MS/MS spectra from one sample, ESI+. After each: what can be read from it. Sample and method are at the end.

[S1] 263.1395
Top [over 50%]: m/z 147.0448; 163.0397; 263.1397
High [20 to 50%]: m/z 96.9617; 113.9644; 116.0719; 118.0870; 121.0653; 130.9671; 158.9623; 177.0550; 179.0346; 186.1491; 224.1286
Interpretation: Ion formula probably C14H19N2O3+. Estimated probability 0.59.
Peak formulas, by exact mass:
- 116.0719 C5H10NO2+
- 118.0870 C5H12NO2+
- 121.0653 C8H9O+
- 147.0448 C9H7O2+
- 163.0397 C9H7O3+
- 177.0550 C10H9O3+
- 224.1286 C12H18NO3+
- 263.1397 C14H19N2O3+ precursor

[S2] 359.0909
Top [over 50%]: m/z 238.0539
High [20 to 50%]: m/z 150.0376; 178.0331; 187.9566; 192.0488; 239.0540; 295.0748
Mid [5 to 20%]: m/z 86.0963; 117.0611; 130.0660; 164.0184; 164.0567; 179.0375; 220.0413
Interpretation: Mass differences fit CH2O2 + H2O to 295.0748. Small ions: 130.0660 C9H8N+, 86.0963 C5H12N+.

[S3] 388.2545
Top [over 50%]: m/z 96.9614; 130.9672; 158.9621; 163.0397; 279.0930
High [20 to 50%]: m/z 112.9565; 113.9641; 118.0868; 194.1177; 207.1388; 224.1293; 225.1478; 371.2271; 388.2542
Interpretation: Ion formula probably C16H38NO9+. A better scan would help confirm this. Some main peaks are unassigned, so the spectrum may be mixed.

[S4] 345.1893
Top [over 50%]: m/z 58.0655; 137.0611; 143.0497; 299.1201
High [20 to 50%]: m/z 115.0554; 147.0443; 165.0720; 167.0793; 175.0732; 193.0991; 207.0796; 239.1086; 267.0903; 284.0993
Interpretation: The ion is C20H26NO4+. The selected precursor is its M+1 isotope peak.

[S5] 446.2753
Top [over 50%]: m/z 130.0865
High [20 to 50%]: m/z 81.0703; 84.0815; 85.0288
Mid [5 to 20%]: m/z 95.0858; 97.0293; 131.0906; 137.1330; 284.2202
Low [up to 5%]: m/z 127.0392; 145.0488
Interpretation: Candidate ion formulas, none certain: C22H40NO8+ (77% of fragment height). Assuming C22H40NO8+: assigned ions: 137.1330 C10H17+, 127.0392 C6H7O3+, 97.0293 C5H5O2+, 95.0858 C7H11+, 85.0288 C4H5O2+, 81.0703 C6H9+.

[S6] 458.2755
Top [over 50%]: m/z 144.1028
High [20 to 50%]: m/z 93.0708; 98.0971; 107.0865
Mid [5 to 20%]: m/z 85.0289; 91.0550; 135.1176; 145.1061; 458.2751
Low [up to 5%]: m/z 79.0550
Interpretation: Candidate ion formulas, none certain: C23H40NO8+ (83% of fragment height). Small ions: 135.1176 C10H15+, 107.0865 C8H11+, 98.0971 C6H12N+, 93.0708 C7H9+, 91.0550 C7H7+, 85.0289 C4H5O2+.

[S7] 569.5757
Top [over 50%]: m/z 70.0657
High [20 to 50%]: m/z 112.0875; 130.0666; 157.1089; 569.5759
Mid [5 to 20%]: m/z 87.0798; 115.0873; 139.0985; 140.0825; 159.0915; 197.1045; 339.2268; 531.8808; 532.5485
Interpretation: Small ions: 130.0666 C9H8N+, 115.0873 C5H11N2O+, 70.0657 C4H8N+.

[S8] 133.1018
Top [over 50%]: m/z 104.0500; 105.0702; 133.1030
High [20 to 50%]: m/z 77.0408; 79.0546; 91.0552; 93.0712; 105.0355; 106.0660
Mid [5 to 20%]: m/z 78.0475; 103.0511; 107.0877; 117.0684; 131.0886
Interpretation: The ion is C10H13+.

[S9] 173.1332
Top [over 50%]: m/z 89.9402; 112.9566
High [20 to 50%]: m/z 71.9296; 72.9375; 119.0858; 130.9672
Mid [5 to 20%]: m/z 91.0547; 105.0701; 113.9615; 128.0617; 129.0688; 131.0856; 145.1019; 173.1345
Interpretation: Ion formula probably C13H17+. Another ion of the same compound would help confirm this. Some main peaks are unassigned, so the spectrum may be mixed.

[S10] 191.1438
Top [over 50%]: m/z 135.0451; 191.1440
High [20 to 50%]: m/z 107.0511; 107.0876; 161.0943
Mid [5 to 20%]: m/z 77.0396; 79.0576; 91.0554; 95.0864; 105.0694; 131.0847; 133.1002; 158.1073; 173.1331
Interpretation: Likely formula C13H18O ([M+H]+, ion C13H19O+).

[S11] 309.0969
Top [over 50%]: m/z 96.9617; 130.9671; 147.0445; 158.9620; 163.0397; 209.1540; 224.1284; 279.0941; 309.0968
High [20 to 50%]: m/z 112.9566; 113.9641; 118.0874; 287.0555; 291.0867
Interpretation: The ion is C15H17O7+. A better scan would help confirm this. Some main peaks are unassigned, so the spectrum may be mixed.

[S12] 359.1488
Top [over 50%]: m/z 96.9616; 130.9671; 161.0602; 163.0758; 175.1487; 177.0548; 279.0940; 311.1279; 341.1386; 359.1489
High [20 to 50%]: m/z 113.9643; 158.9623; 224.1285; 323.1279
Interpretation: Likely formula C20H22O6 ([M+H]+, ion C20H23O6+). Estimated probability 0.81.
Peak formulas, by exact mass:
- 161.0602 C10H9O2+
- 163.0758 C10H11O2+
- 175.1487 C13H19+
- 177.0548 C10H9O3+
- 311.1279 C19H19O4+
- 323.1279 C20H19O4+
- 341.1386 C20H21O5+
- 359.1489 C20H23O6+ precursor

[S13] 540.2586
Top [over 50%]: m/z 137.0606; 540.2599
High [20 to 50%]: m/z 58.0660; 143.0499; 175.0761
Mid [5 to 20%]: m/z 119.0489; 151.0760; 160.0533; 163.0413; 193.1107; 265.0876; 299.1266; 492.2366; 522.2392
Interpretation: Candidate ion formulas, none certain: C28H39NNaO8+ (93% of fragment height). Small ions: 58.0660 C3H8N+.

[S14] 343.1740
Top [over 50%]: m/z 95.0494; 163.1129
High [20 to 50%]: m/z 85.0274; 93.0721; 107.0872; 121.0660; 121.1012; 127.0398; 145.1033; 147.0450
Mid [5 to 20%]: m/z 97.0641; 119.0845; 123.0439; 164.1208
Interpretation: Ion formula probably C20H24NO4+. The selected precursor is its M+1 isotope peak. Estimated probability 0.87.

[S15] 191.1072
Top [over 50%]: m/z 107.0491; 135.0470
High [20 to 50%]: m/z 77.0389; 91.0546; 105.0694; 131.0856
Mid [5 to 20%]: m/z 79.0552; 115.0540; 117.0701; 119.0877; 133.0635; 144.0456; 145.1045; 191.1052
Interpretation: The ion is C12H15O2+. Estimated probability 1.00.
Peak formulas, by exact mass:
- 77.0389 C6H5+
- 79.0552 C6H7+
- 91.0546 C7H7+
- 105.0694 C8H9+
- 107.0491 C7H7O+
- 115.0540 C9H7+
- 117.0701 C9H9+
- 131.0856 C10H11+

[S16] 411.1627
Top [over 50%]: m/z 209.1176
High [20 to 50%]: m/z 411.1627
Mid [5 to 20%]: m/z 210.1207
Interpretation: [M+Na]+ of C18H28O9; a weak lead is 12:4+3O fatty acyl hexoside, O=C(O)CC1CCC(=O)C1CC=CCCOC1OC(CO)C(O)C(O)C1O or something close to it. Another ion of the same compound would help confirm this. Estimated probability 0.51.

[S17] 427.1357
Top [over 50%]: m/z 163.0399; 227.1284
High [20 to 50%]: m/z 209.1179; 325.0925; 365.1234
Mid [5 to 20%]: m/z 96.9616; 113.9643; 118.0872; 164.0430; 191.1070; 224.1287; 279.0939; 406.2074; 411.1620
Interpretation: Ion formula probably C21H24NaO8+. Another ion of the same compound would help confirm this. Estimated probability 0.64.
Peak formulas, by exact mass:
- 163.0399 C9H7O3+
- 191.1070 C12H15O2+
- 209.1179 C12H17O3+

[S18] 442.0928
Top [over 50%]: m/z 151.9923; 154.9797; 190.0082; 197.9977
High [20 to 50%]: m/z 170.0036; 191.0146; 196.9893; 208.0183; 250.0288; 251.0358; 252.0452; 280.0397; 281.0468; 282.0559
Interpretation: Candidate ion formulas, none certain: C17H20N3O9S+ (100% of fragment height). Mass differences fit C6H10O5 to 280.0397.

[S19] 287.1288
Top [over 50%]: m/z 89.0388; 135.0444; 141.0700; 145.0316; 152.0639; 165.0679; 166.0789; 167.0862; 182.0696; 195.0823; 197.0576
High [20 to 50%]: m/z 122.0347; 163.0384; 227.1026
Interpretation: Likely formula C17H18O4 ([M+H]+, ion C17H19O4+).

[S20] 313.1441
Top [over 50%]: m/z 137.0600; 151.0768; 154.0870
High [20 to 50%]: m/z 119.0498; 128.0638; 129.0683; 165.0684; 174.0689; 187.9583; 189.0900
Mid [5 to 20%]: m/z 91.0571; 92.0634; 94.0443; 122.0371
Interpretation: Likely formula C19H20O4 ([M+H]+, ion C19H21O4+). Estimated probability 0.84.
Peak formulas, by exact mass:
- 92.0634 C7H8+•
- 119.0498 C8H7O+
- 122.0371 C7H6O2+•
- 128.0638 C10H8+•
- 137.0600 C8H9O2+
- 151.0768 C9H11O2+
- 174.0689 C11H10O2+•

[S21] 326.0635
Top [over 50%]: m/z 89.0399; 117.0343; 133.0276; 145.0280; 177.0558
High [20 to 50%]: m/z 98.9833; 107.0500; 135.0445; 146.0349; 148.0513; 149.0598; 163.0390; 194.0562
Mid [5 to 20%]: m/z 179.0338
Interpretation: Candidate ion formulas, none certain: C13H16N3O3S2+ (95% of fragment height); C15H13NNaO6+ (92% of fragment height). If right, neutral C13H15N3O3S2, [M+H]+. Assuming C13H16N3O3S2+: main product ions: 194.0562 C8H8N3O3+, 177.0558 C10H9O3+, 163.0390 C9H7O3+, 149.0598 C9H9O2+, 148.0513 C7H6N3O+, 146.0349 C7H4N3O+, 135.0445 C8H7O2+, 117.0343 C8H5O+, 107.0500 C7H7O+, 89.0399 C7H5+.

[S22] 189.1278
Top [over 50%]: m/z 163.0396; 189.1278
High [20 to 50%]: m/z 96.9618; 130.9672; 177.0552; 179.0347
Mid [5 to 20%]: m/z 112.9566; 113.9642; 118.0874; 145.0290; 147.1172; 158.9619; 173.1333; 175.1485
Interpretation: Ion formula probably C13H17O+. Another ion of the same compound would help confirm this. Some main peaks are unassigned, so the spectrum may be mixed.

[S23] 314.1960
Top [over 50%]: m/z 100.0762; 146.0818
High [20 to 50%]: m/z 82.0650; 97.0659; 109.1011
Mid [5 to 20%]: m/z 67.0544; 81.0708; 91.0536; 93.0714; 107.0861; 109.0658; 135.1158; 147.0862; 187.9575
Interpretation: Ion formula probably C16H28NO5+. Estimated probability 0.69.
Peak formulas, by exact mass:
- 67.0544 C5H7+
- 81.0708 C6H9+
- 82.0650 C5H8N+
- 91.0536 C7H7+
- 93.0714 C7H9+
- 97.0659 C6H9O+
- 100.0762 C5H10NO+
- 107.0861 C8H11+
- 109.0658 C7H9O+
- 109.1011 C8H13+
- 146.0818 C6H12NO3+

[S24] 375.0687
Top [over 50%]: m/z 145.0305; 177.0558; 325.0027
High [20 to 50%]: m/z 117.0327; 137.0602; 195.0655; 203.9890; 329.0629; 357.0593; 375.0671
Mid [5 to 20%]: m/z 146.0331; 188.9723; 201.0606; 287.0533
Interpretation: Ion formula probably C16H16NaO9+. Estimated probability 0.61.
Candidates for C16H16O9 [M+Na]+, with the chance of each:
- COc1cc(C=CC(=O)OCC(O)C2OC(=O)C(O)=C2O)ccc1O, p=0.04
- COc1cc(C=CC(=O)OC2=C(O)C(C(O)CO)OC2=O)ccc1O, p=0.04
- COc1cc(C=CC(=O)OC2=C(O)C(=O)OC2C(O)CO)ccc1O, p=0.04
- COc1cc(C=CC(=O)OC2C(=O)C(=O)OC2C(O)CO)ccc1O, p=0.03
- something else, p=0.85
Peak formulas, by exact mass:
- 117.0327 C6H6NaO+
- 137.0602 C8H9O2+
- 177.0558 C10H9O3+
- 195.0655 C10H11O4+
- 287.0533 C13H12NaO6+
- 329.0629 C15H14NaO7+
- 357.0593 C16H14NaO8+
- 375.0671 C16H16NaO9+ precursor

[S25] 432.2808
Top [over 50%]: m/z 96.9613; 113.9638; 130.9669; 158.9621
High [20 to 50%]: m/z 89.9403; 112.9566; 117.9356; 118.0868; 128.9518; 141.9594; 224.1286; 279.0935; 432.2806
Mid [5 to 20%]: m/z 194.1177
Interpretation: Small ions: 118.0868 C5H12NO2+.

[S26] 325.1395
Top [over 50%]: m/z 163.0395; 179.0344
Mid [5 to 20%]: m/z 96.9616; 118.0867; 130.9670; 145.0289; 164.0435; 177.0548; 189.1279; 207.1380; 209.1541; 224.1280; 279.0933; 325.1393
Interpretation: Likely Quinoxalinedione + 2Methyl +, Cc1cc2[nH]c(=O)c(=O)n(CC(O)C(O)C(O)CO)c2cc1C (C15H20N2O6, [M+H]+). A better scan would help confirm this. Estimated probability 0.73.
Candidates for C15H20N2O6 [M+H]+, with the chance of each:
- Quinoxalinedione + 2Methyl +, Cc1cc2[nH]c(=O)c(=O)n(CC(O)C(O)C(O)CO)c2cc1C, p=0.73
- Cc1cc2[nH]c(=O)c(=O)[nH]c2c(CC(O)C(O)C(O)CO)c1C, p=0.04
- something else, p=0.23
Peak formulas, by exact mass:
- 118.0867 C5H12NO2+
- 145.0289 C9H5O2+
- 163.0395 C9H7O3+
- 177.0548 C10H9O3+
- 179.0344 C9H7O4+
- 189.1279 C13H17O+
- 207.1380 C13H19O2+
- 209.1541 C13H21O2+
- 224.1280 C12H18NO3+
- 325.1393 C15H21N2O6+ precursor

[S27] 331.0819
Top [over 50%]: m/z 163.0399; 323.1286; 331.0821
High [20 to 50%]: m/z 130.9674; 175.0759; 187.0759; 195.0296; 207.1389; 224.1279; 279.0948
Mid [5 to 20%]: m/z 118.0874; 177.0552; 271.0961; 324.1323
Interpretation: Ion formula probably C17H15O7+.

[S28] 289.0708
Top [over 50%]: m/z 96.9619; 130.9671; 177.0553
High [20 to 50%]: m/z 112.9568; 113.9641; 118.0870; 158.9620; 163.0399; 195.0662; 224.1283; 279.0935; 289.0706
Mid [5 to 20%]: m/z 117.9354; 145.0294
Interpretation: Likely iron adduct ion: FeC9H19N3O4+. Estimated probability 0.60.

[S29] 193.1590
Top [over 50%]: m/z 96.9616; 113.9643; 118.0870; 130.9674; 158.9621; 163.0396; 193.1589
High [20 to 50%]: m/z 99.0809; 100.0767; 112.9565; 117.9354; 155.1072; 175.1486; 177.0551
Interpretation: Ion formula probably C13H21O+. A better scan would help confirm this. Some main peaks are unassigned, so the spectrum may be mixed.
